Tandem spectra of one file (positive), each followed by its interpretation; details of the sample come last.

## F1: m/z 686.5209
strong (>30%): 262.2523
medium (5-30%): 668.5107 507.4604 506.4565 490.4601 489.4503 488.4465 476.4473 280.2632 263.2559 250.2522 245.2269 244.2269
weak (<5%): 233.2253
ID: Tentatively the lipid HexCer 32:2;O3 (C38H71NO9, [M+H]+). RT = 9.4 min.
Assigned peaks: m/z 244.2269 C14H30NO2+; m/z 245.2269 C18H29+; m/z 250.2522 C17H32N+; m/z 262.2523 C18H32N+; m/z 280.2632 C18H34NO+; m/z 476.4473 C31H58NO2+; m/z 488.4465 C32H58NO2+; m/z 490.4601 C32H60NO2+; m/z 506.4565 C32H60NO3+; m/z 668.5107 C38H70NO8+

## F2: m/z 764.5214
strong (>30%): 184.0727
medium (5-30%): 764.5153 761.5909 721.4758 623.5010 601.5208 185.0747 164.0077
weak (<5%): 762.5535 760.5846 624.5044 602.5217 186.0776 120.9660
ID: Tentative composition C41H76NNaO8P+. Likely class: Glycerophospholipids. RT = 9.0 min.
Assigned peaks: m/z 164.0077 C2H8NNaO4P+; m/z 601.5208 C39H69O4+; m/z 721.4758 C39H71NaO8P+; m/z 764.5153 precursor

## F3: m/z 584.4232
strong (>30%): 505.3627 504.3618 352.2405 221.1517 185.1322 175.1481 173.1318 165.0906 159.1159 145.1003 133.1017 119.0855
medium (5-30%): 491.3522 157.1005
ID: Fragments with one fitting formula: 173.1318 C13H17+, 159.1159 C12H15+, 157.1005 C12H13+, 145.1003 C11H13+, 133.1017 C10H13+, 119.0855 C9H11+. RT = 9.5 min

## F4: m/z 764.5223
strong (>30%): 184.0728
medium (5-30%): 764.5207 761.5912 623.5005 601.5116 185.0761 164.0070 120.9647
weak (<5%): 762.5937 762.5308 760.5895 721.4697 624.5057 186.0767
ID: Tentative composition C41H76NNaO8P+. Likely class: Glycerophospholipids. RT = 9.1 min.
Assigned peaks: m/z 164.0070 C6H5NaO4+•; m/z 764.5207 precursor

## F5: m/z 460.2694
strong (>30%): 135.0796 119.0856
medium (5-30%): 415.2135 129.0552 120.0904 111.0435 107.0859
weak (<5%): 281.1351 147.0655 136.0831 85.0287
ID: Fragments with one fitting formula: 129.0552 C6H9O3+, 119.0856 C9H11+, 107.0859 C8H11+. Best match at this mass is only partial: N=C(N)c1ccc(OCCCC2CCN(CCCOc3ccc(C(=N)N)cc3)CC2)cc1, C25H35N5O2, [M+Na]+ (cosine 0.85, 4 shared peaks). RT = 6.3 min

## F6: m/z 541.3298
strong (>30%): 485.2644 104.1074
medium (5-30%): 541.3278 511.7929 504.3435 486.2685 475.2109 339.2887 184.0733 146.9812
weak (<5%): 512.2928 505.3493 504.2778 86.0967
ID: Neutral losses: C4H8 to 485.2644. Fragments with one fitting formula: 104.1074 C5H14NO+. RT = 7.2 min

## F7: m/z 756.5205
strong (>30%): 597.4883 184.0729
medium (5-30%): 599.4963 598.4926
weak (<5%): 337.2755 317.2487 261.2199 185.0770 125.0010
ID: Tentatively the lipid PE 36:4;O (C41H74NO9P, [M+H]+). RT = 9.2 min.
Assigned peaks: m/z 184.0729 C5H15NO4P+; m/z 317.2487 C21H33O2+

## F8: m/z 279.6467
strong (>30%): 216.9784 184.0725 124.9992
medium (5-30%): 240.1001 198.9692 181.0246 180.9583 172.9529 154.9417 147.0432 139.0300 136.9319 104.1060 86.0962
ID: Not annotated. RT = 6.8 min

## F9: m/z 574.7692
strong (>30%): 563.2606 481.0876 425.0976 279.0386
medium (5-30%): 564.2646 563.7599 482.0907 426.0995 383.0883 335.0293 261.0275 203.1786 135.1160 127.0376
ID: Fragments with one fitting formula: 135.1160 C10H15+. RT = 6.1 min

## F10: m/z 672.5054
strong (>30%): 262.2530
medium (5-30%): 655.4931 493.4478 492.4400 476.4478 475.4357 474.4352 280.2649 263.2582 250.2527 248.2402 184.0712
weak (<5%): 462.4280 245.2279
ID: Probably HexCer 31:2;O3, C37H69NO9, as [M+H]+. RT = 9.2 min.
Assigned peaks: m/z 250.2527 C17H32N+; m/z 262.2530 C18H32N+; m/z 462.4280 C30H56NO2+; m/z 476.4478 C31H58NO2+; m/z 492.4400 C31H58NO3+

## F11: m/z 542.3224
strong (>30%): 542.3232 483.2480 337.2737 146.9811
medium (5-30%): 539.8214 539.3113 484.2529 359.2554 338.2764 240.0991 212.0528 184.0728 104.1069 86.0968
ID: Ion C26H50NNaO7P+, likely [M+Na]+ of C26H50NO7P; structure open. Likely class: Glycerophospholipids. RT = 6.7 min.
Assigned peaks: m/z 86.0968 C5H12N+; m/z 104.1069 C5H14NO+; m/z 146.9811 C2H5NaO4P+; m/z 337.2737 C21H37O3+; m/z 483.2480 C23H41NaO7P+

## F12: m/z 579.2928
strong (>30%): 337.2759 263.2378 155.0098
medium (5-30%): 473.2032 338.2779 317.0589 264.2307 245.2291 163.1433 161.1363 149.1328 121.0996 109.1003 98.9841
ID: Tentative composition C27H48O11P+. RT = 6.6 min.
Assigned peaks: m/z 98.9841 H4O4P+; m/z 109.1003 C8H13+; m/z 149.1328 C11H17+; m/z 155.0098 C3H8O5P+; m/z 263.2378 C18H31O+

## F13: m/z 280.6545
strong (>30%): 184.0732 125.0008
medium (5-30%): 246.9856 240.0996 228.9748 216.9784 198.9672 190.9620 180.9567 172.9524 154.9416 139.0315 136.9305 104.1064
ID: Likely inorganic or metal-containing ion. This scan alone may not settle the call. RT = 7.1 min

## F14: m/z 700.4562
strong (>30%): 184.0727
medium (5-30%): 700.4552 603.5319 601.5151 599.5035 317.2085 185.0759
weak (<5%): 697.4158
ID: Tentative composition C37H67NO9P+. Likely class: Glycerophospholipids. RT = 8.0 min.
Assigned peaks: m/z 184.0727 C5H15NO4P+; m/z 700.4552 precursor

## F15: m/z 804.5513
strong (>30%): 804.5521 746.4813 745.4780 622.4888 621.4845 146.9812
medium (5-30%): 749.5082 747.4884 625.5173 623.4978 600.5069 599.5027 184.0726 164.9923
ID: Ion C44H80NNaO8P+, likely [M+Na]+ of C44H80NO8P; structure open. Likely class: Glycerophospholipids. RT = 8.9 min.
Assigned peaks: m/z 146.9812 C2H5NaO4P+; m/z 164.9923 C2H7NaO5P+; m/z 745.4780 C41H71NaO8P+; m/z 746.4813 C41H72NaO8P+•; m/z 747.4884 C41H73NaO8P+; m/z 804.5521 precursor

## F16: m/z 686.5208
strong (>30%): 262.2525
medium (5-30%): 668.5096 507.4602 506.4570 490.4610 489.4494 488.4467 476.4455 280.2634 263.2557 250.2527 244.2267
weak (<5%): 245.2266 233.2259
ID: Tentatively the lipid HexCer 32:2;O3 (C38H71NO9, [M+H]+). RT = 9.5 min.
Assigned peaks: m/z 233.2259 C17H29+; m/z 244.2267 C14H30NO2+; m/z 245.2266 C18H29+; m/z 250.2527 C17H32N+; m/z 262.2525 C18H32N+; m/z 280.2634 C18H34NO+; m/z 476.4455 C31H58NO2+; m/z 488.4467 C32H58NO2+; m/z 490.4610 C32H60NO2+; m/z 506.4570 C32H60NO3+; m/z 668.5096 C38H70NO8+

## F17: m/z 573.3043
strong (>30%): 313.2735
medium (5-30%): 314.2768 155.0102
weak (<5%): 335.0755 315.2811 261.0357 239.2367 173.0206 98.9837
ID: Probably LPI 16:0, C25H49O12P, as [M+H]+. RT = 6.8 min.
Assigned peaks: m/z 155.0102 C3H8O5P+; m/z 313.2735 C19H37O3+

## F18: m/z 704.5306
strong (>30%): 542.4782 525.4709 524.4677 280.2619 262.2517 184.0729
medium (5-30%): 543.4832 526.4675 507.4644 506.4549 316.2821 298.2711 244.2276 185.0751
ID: Neutral losses: C6H10O5 to 542.4782, C6H12O6 to 524.4677. RT = 9.1 min

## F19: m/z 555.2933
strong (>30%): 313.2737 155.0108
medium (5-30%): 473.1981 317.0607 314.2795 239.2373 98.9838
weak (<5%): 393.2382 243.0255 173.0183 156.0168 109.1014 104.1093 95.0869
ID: Probably LPI 16:0, C25H49O12P, as [M+H-H2O]+. RT = 6.8 min.
Assigned peaks: m/z 98.9838 H4O4P+; m/z 109.1014 C8H13+; m/z 155.0108 C3H8O5P+; m/z 239.2373 C16H31O+; m/z 313.2737 C19H37O3+; m/z 317.0607 C9H18O10P+

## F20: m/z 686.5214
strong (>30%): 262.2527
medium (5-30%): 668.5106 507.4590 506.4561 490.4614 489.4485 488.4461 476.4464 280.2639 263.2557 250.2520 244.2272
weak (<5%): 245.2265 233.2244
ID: Tentatively the lipid HexCer 32:2;O3 (C38H71NO9, [M+H]+). RT = 9.4 min.
Assigned peaks: m/z 244.2272 C14H30NO2+; m/z 245.2265 C18H29+; m/z 250.2520 C17H32N+; m/z 262.2527 C18H32N+; m/z 280.2639 C18H34NO+; m/z 476.4464 C31H58NO2+; m/z 488.4461 C32H58NO2+; m/z 490.4614 C32H60NO2+; m/z 506.4561 C32H60NO3+; m/z 668.5106 C38H70NO8+

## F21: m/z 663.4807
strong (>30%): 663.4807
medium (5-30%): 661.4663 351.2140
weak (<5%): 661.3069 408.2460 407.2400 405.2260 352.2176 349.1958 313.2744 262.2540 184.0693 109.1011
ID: Ion C37H68NaO8+, likely [M+Na]+ of C37H68O8; structure open. RT = 9.4 min

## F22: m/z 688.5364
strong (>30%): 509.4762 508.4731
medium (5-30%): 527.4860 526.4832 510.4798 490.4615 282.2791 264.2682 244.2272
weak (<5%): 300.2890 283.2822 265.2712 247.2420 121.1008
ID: Tentatively the lipid HexCer 32:1;O3 (C38H73NO9, [M+H]+). RT = 9.6 min.
Assigned peaks: m/z 244.2272 C14H30NO2+; m/z 247.2420 C18H31+; m/z 264.2682 C18H34N+; m/z 282.2791 C18H36NO+; m/z 490.4615 C32H60NO2+; m/z 508.4731 C32H62NO3+; m/z 526.4832 C32H64NO4+

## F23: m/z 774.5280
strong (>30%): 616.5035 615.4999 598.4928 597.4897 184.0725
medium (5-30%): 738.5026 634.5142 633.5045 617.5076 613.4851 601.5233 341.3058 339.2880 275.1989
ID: Tentative composition C41H77NO10P+. RT = 8.8 min.
Assigned peaks: m/z 184.0725 C5H15NO4P+; m/z 275.1989 C18H27O2+; m/z 339.2880 C21H39O3+; m/z 341.3058 C21H41O3+; m/z 597.4897 C39H65O4+; m/z 613.4851 C39H65O5+; m/z 615.4999 C39H67O5+; m/z 633.5045 C39H69O6+; m/z 634.5142 C35H73NO6P+; m/z 738.5026 C41H73NO8P+

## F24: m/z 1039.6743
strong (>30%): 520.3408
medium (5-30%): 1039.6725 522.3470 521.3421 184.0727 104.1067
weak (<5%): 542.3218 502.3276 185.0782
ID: Tentative composition C52H101N2O14P2+. Some main peaks are unassigned, so the spectrum may be mixed. RT = 6.9 min

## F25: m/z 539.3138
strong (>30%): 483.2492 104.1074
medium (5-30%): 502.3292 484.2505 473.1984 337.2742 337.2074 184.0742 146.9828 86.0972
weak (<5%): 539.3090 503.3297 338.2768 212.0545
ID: Neutral losses: C4H8 to 483.2492. Fragments with one fitting formula: 104.1074 C5H14NO+, 86.0972 C5H12N+. RT = 6.9 min

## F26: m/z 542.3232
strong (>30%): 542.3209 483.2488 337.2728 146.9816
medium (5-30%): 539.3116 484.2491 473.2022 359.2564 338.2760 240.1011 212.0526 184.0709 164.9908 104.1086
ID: Ion C26H50NNaO7P+, likely [M+Na]+ of C26H50NO7P; structure open. Likely class: Glycerophospholipids. RT = 6.8 min.
Assigned peaks: m/z 146.9816 C2H5NaO4P+; m/z 240.1011 C15H14NO2+; m/z 483.2488 C23H41NaO7P+; m/z 542.3209 precursor

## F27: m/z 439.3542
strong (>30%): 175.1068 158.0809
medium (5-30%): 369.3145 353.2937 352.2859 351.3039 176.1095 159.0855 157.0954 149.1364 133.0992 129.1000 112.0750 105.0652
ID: Ion C25H47N2O4+, likely [M+H]+ of C25H46N2O4; structure open. Likely class: Carboxylic acids and derivatives. RT = 8.3 min.
Assigned peaks: m/z 105.0652 C3H9N2O2+; m/z 112.0750 C6H10NO+; m/z 158.0809 C7H12NO3+; m/z 175.1068 C7H15N2O3+; m/z 352.2859 C21H38NO3+; m/z 353.2937 C24H37N2+

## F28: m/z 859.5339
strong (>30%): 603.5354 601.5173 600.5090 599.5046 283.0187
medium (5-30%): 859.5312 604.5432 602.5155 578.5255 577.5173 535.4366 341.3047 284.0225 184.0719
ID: Probably PI 34:1, C43H81O13P, as [M+Na]+. Another ion of the same compound would help confirm this. RT = 8.5 min.
Assigned peaks: m/z 184.0719 C9H12O4+•; m/z 283.0187 C6H13NaO9P+; m/z 341.3047 C21H41O3+; m/z 535.4366 C33H59O5+; m/z 599.5046 C39H67O4+; m/z 603.5354 C39H71O4+; m/z 604.5432 C39H72O4+•

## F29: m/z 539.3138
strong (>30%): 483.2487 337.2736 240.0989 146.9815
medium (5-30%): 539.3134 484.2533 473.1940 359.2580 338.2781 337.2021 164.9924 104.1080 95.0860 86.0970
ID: Neutral losses: C4H8 to 483.2487. Fragments with one fitting formula: 95.0860 C7H11+, 86.0970 C5H12N+. RT = 6.7 min

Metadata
Source given for the study: food metagenome
MS platform: maXis
Preparation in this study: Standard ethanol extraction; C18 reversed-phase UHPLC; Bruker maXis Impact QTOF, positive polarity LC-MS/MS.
Material: black lentil
Extract: ethanol
Method: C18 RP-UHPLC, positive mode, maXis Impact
Project: GFOP - Food - Plate11 grain nut
Tags: Global FoodOmics, GFOP, food, grain, nut, metabolome
Repository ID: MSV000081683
